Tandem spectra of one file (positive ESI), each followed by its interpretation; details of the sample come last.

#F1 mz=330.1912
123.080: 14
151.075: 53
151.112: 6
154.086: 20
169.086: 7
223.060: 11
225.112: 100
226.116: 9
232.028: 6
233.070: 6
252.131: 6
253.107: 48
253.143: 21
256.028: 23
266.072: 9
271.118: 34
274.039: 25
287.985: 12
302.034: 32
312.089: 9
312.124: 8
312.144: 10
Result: Tentative composition C16H28NO6+. CE 35.
Annotated peaks: 271.118: C13H19O6+ (C3H9N lost); 253.143: C14H21O4+ (C2H7NO2 lost); 253.107: C13H17O5+ (C3H11NO lost); 225.112: C12H17O4+; 169.086: C9H13O3+; 154.086: C8H12NO2+; 151.112: C10H15O+; 151.075: C9H11O2+; 123.080: C8H11O+

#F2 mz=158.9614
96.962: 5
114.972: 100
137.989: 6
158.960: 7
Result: Likely inorganic or metal-containing ion. CE 35.

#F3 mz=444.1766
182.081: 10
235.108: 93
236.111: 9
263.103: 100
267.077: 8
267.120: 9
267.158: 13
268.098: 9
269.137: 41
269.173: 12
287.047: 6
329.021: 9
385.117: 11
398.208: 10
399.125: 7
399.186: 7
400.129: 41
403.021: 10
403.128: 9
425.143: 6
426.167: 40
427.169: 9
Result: Tentative composition C22H26N3O7+. CE 35.
Annotated peaks: 426.167: C22H24N3O6+ (H2O lost); 269.137: C14H21O5+; 268.098: C16H14NO3+; 267.077: C15H11N2O3+; 263.103: C13H15N2O4+; 235.108: C12H15N2O3+; 182.081: C9H12NO3+
